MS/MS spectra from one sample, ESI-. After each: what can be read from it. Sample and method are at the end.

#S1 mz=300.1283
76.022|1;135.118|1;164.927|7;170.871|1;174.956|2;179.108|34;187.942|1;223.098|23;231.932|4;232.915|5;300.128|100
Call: Tentative formulas, best first: C14H22NO4S- (57% of fragment height). If right, neutral C14H23NO4S, [M-H]-. Under C14H22NO4S-: fragment formulas: 223.098 C12H15O4-, 179.108 C11H15O2-, 135.118 C10H15-, 76.022 C2H6NS-. CE 10.

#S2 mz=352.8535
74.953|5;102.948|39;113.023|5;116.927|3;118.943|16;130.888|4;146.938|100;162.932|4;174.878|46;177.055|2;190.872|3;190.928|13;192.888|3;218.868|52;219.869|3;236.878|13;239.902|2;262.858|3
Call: Reads as inorganic or metal-containing ion. CE 25.

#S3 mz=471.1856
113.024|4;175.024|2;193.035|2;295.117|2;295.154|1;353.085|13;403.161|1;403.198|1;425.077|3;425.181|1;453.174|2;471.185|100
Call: Losses from the precursor: H2O to 453.174. Tentative formulas, best first: C22H31O11- (90% of fragment height). Under C22H31O11-: fragment formulas: 453.174 C22H29O10-, 425.181 C21H29O9-, 403.161 C18H27O10-, 353.085 C16H17O9-, 295.154 C16H23O5-, 295.117 C15H19O6-, 193.035 C6H9O7-, 175.024 C6H7O6-, 113.024 C5H5O3-. CE 20.

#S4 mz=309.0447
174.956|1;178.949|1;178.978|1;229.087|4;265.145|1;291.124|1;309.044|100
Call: Tentative composition C14H13O6S-. CE 15.

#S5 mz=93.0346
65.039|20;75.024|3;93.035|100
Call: [M-H]- of C6H6O, probably Phenol, Oc1ccccc1. CE 40.
Peak formulas, by exact mass: 65.039: C5H5- (loss of CO); 93.035: precursor
Candidates for C6H6O [M-H]-, with the chance of each: Phenol, Oc1ccccc1, p=0.77; 3-methylidenecyclopenta-1,4-dien-1-ol, C=C1C=CC(O)=C1, p=0.03; none of these, p=0.20

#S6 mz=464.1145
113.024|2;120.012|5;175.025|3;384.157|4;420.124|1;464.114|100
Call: Losses from the precursor: CO2 to 420.124, SO3 to 384.157. Small ions: 113.024 C5H5O3-. Possible markers: 113.024 (hexuronic acid or hexose fragment). Tentative formulas, best first: C20H22N3O8S- (100% of fragment height). CE 15.

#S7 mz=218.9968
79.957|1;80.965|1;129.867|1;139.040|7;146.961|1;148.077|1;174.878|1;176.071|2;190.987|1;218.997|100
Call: Losses from the precursor: SO3 to 139.040. Tentative formulas, best first: C7H7O6S- (43% of fragment height). If right, neutral C7H8O6S, [M-H]-. Under C7H7O6S-: main product ions: 139.040 C7H7O3-, 80.965 HO3S-. CE 10.

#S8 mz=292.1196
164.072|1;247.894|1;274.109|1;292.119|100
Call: Likely formula C15H19NO5 ([M-H]-, ion C15H18NO5-). CE 10.
Peak formulas, by exact mass: 164.072: C9H10NO2- (loss of C6H8O3); 274.109: C15H16NO4- (loss of H2O); 292.119: precursor

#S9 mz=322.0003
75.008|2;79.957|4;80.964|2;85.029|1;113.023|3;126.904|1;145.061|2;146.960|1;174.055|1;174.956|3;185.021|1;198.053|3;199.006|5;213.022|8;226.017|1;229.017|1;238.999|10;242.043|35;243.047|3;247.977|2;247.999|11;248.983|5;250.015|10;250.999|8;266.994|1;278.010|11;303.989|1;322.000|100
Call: Likely formula C11H11NO7S ([M+Na-2H]-, ion C11H9NNaO7S-). This ion alone may not settle the call. CE 25.
Peak formulas, by exact mass: 75.008: C2H3O3-; 80.964: HO3S-; 85.029: C4H5O2-; 113.023: C5H5O3-; 198.053: C10H9NNaO2- (loss of CO5S); 199.006: C8H7O4S- (loss of C3H2NNaO3); 213.022: C9H9O4S- (loss of C2NNaO3); 238.999: C8H8NaO5S- (loss of C3HNO2); 242.043: C11H9NNaO4- (loss of SO3); 247.999: C9H7NNaO4S- (loss of C2H2O3); 248.983: C9H6NaO5S- (loss of C2H3NO2); 250.015: C9H9NNaO4S- (loss of C2O3); 250.999: C9H8NaO5S- (loss of C2HNO2); 278.010: C10H9NNaO5S- (loss of CO2); 322.000: precursor

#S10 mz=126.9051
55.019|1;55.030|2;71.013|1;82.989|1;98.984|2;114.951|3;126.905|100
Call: Not annotated. CE 40.

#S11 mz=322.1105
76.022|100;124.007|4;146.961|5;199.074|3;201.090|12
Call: Tentative formulas, best first: C16H20NO4S- (71% of fragment height). CE 40.

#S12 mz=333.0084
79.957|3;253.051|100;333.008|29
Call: Tentative composition C15H9O7S-. CE 25.
Peak formulas, by exact mass: 253.051: C15H9O4- (loss of SO3); 333.008: precursor
Candidates for C15H10O7S [M-H]-, with the chance of each: (5-hydroxy-4-oxo-2-phenylchromen-7-yl) hydrogen sulfate, O=c1cc(-c2ccccc2)oc2cc(OS(=O)(=O)O)cc(O)c12, p=0.10; 5,7-dihydroxy-4-oxo-2-phenylchromene-6-sulfonic acid, O=c1cc(-c2ccccc2)oc2cc(O)c(S(=O)(=O)O)c(O)c12, p=0.05; [3-(4-hydroxyphenyl)-4-oxochromen-7-yl] hydrogen sulfate, O=c1c(-c2ccc(O)cc2)coc2cc(OS(=O)(=O)O)ccc12, p=0.05; Daidzein 4'-sulfate, O=c1c(-c2ccc(OS(=O)(=O)O)cc2)coc2cc(O)ccc12, p=0.04; O=c1c(-c2ccc(O)c(S(=O)(=O)O)c2)coc2cc(O)ccc12, p=0.03; none of these, p=0.73

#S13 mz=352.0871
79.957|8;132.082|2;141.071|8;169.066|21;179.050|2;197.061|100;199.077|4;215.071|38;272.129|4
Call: Tentative formulas, best first: C16H18NO6S- (100% of fragment height). If right, neutral C16H19NO6S, [M-H]-. Under C16H18NO6S-: fragments: 215.071 C13H11O3-, 199.077 C13H11O2-, 197.061 C13H9O2-, 169.066 C12H9O-, 141.071 C11H9-. CE 40.

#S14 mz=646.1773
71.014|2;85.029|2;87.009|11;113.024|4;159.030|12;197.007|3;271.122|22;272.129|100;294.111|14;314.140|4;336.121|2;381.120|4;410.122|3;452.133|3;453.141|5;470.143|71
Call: Losses from the precursor: C6H8O6 to 470.143. Small ions: 87.009 C3H3O3-. Tentative formulas, best first: C30H32NO15- (97% of fragment height). CE 40.

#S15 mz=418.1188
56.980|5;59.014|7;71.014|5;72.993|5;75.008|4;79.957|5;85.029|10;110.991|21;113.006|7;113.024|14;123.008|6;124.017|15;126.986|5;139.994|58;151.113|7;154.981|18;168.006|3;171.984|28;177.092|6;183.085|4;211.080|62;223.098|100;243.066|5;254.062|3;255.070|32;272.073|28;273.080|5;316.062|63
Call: Tentative formulas, best first: C17H24NO9S- (100% of fragment height). If right, neutral C17H25NO9S, [M-H]-. Under C17H24NO9S-: peaks explained: 273.080 C12H17O5S-, 255.070 C12H15O4S-, 243.066 C14H11O4-, 223.098 C12H15O4-, 211.080 C11H15O2S-, 177.092 C11H13O2-, 151.113 C10H15O-, 126.986 C5H3O2S-, 113.024 C5H5O3-, 113.006 C5H5OS-, 110.991 C5H3OS-, 85.029 C4H5O2-, 75.008 C2H3O3-, 72.993 C2HO3-, 71.014 C3H3O2-, 59.014 C2H3O2-, 56.980 C2HS-. CE 40.

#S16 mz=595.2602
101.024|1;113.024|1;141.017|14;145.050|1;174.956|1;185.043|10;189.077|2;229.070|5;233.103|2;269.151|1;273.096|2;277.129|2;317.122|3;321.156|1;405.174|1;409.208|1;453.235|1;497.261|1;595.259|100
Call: Small ions: 113.024 C5H5O3-, 101.024 C4H5O3-. CE 30.

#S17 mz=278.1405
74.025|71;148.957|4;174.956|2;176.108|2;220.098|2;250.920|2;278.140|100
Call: Likely formula C15H21NO4 ([M-H]-, ion C15H20NO4-). CE 20.
Peak formulas, by exact mass: 74.025: C2H4NO2-; 278.140: precursor
Candidates for C15H21NO4 [M-H]-, with the chance of each: CC(C(=O)NCC(=O)O)c1ccc(CC(C)(C)O)cc1 (in silico), p=0.08; 2-[6-(4-methoxyphenyl)hexanoylamino]acetic acid, COc1ccc(CCCCCC(=O)NCC(=O)O)cc1, p=0.07; none of these, p=0.85

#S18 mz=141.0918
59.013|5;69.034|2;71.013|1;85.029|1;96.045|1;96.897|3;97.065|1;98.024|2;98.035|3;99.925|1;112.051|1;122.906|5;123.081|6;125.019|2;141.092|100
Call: Likely formula C8H14O2 ([M-H]-, ion C8H13O2-). CE 25.

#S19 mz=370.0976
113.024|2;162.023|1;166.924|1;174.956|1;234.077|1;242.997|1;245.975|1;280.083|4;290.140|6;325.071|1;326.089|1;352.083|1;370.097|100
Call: Losses from the precursor: SO3 to 290.140. Tentative formulas, best first: C16H20NO7S- (69% of fragment height). Under C16H20NO7S-: main product ions: 352.083 C16H18NO6S-, 290.140 C16H20NO4-, 280.083 C13H14NO6-, 242.997 C9H7O6S-, 234.077 C12H12NO4-, 162.023 C5H8NO3S-, 113.024 C5H5O3-. CE 20.

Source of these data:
Organism listed for the study: Homo sapiens
Project: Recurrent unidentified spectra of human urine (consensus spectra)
